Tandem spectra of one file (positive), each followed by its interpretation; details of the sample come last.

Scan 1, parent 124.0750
124.0748 100 precursor
96.0436 85 C5H6NO+ (loss of C2H4)
112.0385 82
80.0488 46 C5H6N+ (loss of C2H4O)
81.0521 43
109.0514 40 C6H7NO+•
68.0489 17 C4H6N+ (loss of C3H4O)
108.0436 14 C6H6NO+ (loss of CH4)
78.0332 12 C5H4N+ (loss of C2H6O)
97.0470 12
Annotation: Ion C7H10NO+, likely [M+H]+ of C7H9NO; structure open. (p = 0.71). Elutes at 107 s.

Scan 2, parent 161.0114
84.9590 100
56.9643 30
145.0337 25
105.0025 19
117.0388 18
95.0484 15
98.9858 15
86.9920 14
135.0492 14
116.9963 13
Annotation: Likely metal adduct ion. (p = 0.50). Elutes at 107 s.

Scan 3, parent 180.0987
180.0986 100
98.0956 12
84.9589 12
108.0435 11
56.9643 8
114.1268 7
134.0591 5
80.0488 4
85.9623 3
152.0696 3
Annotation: Tentative composition C8H15NNaO2+. This ion alone may not settle the call. Elutes at 108 s.

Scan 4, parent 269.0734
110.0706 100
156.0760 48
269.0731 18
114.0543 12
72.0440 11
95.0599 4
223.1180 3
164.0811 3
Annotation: Composition C9H14N2NaO6+; not identified further. This ion alone may not settle the call. Elutes at 108 s.

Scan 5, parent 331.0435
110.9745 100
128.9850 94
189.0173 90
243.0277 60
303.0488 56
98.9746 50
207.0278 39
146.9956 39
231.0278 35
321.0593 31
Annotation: Precursor loses CO to 303.0488. Elutes at 108 s.

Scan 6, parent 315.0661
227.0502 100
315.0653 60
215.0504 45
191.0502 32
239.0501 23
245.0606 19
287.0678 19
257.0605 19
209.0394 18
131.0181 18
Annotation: Unknown. Elutes at 108 s.

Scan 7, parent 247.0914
115.0494 100 C4H7N2O2+ (*N1CCC(=O)NC1=O)
97.0277 66 C5H5O2+
126.0542 24 C6H8NO2+
98.9746 21
84.9590 21
57.0331 18 C3H5O+
127.0494 18 C5H7N2O2+
177.0061 17
73.0278 17 C3H5O2+
55.0175 17 C3H3O+
Annotation: Likely 5,6-Dihydrouridine, O=C1CCN(C2OC(CO)C(O)C2O)C(=O)N1 (C9H14N2O6, [M+H]+). (p = 0.76). Elutes at 108 s.
Structure candidates for C9H14N2O6 [M+H]+, most likely first: 0.76 5,6-Dihydrouridine, O=C1CCN(C2OC(CO)C(O)C2O)C(=O)N1; 0.24 other

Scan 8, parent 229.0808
97.0275 100 C5H5O2+
181.0595 53 C8H9N2O3+ (loss of CH4O2)
56.9642 52
96.0434 50 C5H6NO+
229.0804 45 precursor
126.0538 36 C6H8NO2+
211.0699 31 C9H11N2O4+ (loss of H2O)
84.9587 27
210.9893 25
127.0494 25 C5H7N2O2+
Annotation: Likely 5,6-Dihydrouridine, O=C1CCN(C2OC(CO)C(O)C2O)C(=O)N1 or a close isomer (C9H14N2O6, [M+H-H2O]+). (p = 0.75). Elutes at 109 s.
Structure candidates, most likely first: 0.45 5,6-Dihydrouridine, O=C1CCN(C2OC(CO)C(O)C2O)C(=O)N1 as [M+H-H2O]+; 0.10 O=C1CCN2C(=N1)OC1C(O)C(CO)OC12 as [M+H]+; 0.45 other

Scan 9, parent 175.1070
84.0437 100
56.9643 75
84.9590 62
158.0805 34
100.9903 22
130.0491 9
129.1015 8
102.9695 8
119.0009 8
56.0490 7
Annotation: Likely Theanine, CCNC(=O)CCC(N)C(=O)O (C7H14N2O3, [M+H]+). Much of the strong signal is not assigned to this ion. Elutes at 109 s.

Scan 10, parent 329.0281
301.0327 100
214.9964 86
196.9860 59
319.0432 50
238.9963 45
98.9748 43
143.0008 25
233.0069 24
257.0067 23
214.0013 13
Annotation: Likely metal adduct ion. (p = 0.74). Elutes at 109 s.

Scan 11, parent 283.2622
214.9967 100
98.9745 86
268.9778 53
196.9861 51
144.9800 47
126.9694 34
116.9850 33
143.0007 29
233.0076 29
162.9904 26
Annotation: Composition C18H35O2+; not identified further. This scan alone may not settle the call. Much of the strong signal is not assigned to this ion. Elutes at 110 s.

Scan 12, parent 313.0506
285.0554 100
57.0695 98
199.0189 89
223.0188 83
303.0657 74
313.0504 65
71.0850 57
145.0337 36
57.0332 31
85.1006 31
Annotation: Precursor loses CO to 285.0554. Ranked ion formulas (unconfirmed): C9H17N2O6S2+ (score 0.60, explains 88%); C14H11F2O6+ (score 0.40, explains 68%). If right, neutral C9H16N2O6S2, [M+H]+. Assuming C9H17N2O6S2+: assigned ions: 285.0554 C8H17N2O5S2+, 223.0188 C6H11N2O3S2+, 199.0189 C4H11N2O3S2+, 85.1006 C6H13+, 71.0850 C5H11+, 57.0695 C4H9+, 57.0332 C3H5O+. Elutes at 110 s.

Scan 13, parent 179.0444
80.0488 100 C5H6N+ (loss of C3HNO3)
108.0436 75 C6H6NO+ (loss of C2HNO2)
151.0494 60 C7H7N2O2+ (loss of CO)
84.9590 29
56.9643 24
126.0542 21
179.0444 20 precursor
133.0158 19
136.0385 15 C7H6NO2+ (loss of HNCO)
53.0382 15 C4H5+
Annotation: Tentative composition C8H7N2O3+. (p = 0.78). Elutes at 110 s.
Structure candidates for C8H8N2O4 [M+H-H2O]+, most likely first: 0.10 4-(2,4-dioxo-1H-pyrimidin-5-yl)but-3-enoic acid, O=C(O)CC=Cc1c[nH]c(=O)[nH]c1=O; 0.90 other

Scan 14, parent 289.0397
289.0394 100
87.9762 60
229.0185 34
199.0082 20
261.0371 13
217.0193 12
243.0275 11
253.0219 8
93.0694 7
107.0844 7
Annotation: Precursor loses C2H4O2 to 229.0185. Elutes at 110 s.

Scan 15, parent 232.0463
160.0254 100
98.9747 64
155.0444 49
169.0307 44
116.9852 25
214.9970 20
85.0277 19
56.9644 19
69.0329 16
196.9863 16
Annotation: Small ions: 155.0444 C6H7N2O3+, 85.0277 C4H5O2+, 69.0329 C4H5O+. Elutes at 111 s.

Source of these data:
Species: Homo sapiens
MS platform: Orbitrap Fusion Lumos
Group: suite 2 material A
Method: C18 HSS T3, positive mode
Material: plasma (NIST RM 8231 suite)
Extract: cold ethanol protein precipitation
Project: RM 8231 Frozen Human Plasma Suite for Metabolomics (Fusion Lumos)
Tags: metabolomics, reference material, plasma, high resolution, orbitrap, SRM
